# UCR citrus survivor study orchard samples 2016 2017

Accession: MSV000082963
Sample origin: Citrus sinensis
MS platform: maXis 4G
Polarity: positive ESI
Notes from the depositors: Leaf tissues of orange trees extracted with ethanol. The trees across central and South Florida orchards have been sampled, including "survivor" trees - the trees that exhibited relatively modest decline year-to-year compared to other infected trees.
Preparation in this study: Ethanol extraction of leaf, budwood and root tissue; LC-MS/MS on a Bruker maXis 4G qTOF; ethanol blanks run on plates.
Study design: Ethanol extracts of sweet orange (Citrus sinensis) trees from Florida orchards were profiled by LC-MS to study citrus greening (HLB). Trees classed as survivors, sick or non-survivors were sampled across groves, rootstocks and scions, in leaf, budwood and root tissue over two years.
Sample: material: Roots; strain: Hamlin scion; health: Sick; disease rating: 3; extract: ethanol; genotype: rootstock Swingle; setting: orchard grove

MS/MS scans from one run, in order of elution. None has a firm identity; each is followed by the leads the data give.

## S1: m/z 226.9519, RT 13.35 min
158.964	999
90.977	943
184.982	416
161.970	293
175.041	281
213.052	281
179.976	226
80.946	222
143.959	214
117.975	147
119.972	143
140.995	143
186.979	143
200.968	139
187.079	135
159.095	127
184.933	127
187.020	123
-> Reads as inorganic or metal-containing ion. A better scan would help confirm this.

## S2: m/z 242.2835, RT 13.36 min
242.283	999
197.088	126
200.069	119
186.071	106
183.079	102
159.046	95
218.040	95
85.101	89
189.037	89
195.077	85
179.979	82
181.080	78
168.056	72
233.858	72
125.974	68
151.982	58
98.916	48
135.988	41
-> Ion formula probably C16H36N+. A better scan would help confirm this.

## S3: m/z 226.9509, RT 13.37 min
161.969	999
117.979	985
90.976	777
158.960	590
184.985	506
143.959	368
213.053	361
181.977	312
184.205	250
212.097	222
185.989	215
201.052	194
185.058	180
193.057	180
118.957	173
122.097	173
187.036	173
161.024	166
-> Reads as inorganic or metal-containing ion. A better scan would help confirm this.

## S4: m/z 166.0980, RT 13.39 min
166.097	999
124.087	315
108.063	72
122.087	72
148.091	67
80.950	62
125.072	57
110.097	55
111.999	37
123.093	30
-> C8H12N3O+; most likely C8H11N3O as [M+H]+. No structure assigned. A better scan would help confirm this.
Assigned peaks: 110.097: C7H12N+; 124.087: C6H10N3+; 125.072: C6H9N2O+; 166.097: C8H12N3O+ (precursor)

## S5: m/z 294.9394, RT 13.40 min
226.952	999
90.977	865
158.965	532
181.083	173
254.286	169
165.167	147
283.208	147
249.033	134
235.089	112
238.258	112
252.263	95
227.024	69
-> Probably not a sample metabolite as such: salt cluster ion, C4O4F6Na3+.

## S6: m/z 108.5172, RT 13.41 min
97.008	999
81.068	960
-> Reads as inorganic or metal-containing ion. A better scan would help confirm this.

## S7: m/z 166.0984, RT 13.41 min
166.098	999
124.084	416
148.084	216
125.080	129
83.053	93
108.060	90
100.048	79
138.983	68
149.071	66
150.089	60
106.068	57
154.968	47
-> Ion formula probably C8H12N3O+. A better scan would help confirm this.

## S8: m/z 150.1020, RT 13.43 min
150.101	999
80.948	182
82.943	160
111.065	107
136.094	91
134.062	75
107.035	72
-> Ion formula probably C8H12N3+. A better scan would help confirm this.

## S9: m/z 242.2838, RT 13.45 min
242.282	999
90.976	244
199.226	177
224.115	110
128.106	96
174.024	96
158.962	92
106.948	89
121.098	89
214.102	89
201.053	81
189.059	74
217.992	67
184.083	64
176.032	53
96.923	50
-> Ion formula probably C16H36N+.

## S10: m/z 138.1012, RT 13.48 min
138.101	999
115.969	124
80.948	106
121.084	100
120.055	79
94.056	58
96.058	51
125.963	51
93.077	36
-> Ion formula probably C7H12N3+. A better scan would help confirm this.

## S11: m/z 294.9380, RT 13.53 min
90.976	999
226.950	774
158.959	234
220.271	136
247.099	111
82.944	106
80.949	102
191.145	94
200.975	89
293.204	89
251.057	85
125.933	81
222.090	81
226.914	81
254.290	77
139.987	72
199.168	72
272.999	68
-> Reads as inorganic or metal-containing ion.

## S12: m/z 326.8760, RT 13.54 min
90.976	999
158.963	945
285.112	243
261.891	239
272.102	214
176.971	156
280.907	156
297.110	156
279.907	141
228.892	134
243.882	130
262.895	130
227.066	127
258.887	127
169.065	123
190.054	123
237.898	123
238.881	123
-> Reads as inorganic or metal-containing ion. A better scan would help confirm this.

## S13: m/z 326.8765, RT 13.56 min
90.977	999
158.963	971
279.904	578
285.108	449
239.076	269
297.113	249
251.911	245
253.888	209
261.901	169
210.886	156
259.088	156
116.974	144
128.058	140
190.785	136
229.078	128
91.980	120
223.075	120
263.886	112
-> Reads as inorganic or metal-containing ion. A better scan would help confirm this.

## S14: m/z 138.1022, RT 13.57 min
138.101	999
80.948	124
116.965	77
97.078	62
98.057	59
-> Ion formula probably C7H12N3+.

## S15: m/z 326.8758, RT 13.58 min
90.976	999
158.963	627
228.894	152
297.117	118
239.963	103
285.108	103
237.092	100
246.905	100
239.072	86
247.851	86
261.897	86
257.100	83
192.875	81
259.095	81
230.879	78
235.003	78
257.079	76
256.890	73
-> Reads as inorganic or metal-containing ion. A better scan would help confirm this.

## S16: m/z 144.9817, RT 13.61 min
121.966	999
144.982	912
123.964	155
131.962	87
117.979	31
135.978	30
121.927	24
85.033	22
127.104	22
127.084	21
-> Reads as inorganic or metal-containing ion.

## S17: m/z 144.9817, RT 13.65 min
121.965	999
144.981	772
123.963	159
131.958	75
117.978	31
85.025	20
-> Reads as inorganic or metal-containing ion.

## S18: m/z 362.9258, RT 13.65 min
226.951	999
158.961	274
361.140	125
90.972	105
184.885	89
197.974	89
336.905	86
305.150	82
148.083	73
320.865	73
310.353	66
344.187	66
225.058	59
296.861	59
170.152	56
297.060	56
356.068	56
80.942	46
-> Reads as inorganic or metal-containing ion. A better scan would help confirm this.

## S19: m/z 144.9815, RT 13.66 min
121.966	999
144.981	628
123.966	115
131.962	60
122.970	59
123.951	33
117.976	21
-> Reads as inorganic or metal-containing ion.

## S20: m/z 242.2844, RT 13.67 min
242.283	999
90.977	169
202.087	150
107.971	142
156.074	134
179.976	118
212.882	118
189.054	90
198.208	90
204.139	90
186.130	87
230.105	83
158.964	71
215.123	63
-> Ion formula probably C16H36N+.

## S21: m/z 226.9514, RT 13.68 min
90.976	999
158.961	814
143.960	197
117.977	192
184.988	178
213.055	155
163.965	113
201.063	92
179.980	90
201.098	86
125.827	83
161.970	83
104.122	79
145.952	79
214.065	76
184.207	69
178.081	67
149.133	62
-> Reads as inorganic or metal-containing ion. A better scan would help confirm this.

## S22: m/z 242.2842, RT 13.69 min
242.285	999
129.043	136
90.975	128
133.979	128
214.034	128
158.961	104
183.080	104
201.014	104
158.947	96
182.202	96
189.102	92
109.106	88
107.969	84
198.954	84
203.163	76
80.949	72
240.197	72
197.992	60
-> Ion formula probably C16H36N+.

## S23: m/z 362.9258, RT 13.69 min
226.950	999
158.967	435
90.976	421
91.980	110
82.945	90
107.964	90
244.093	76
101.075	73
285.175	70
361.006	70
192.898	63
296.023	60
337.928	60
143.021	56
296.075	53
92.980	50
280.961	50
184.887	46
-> Reads as inorganic or metal-containing ion.

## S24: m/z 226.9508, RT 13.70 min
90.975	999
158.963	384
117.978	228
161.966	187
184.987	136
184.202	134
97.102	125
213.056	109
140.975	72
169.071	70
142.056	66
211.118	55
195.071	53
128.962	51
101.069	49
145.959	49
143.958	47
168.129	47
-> Reads as inorganic or metal-containing ion. A better scan would help confirm this.

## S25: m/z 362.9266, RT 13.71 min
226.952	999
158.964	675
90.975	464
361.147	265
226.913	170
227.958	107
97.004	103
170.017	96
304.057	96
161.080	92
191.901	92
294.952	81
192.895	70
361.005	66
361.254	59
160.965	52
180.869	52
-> Reads as inorganic or metal-containing ion.
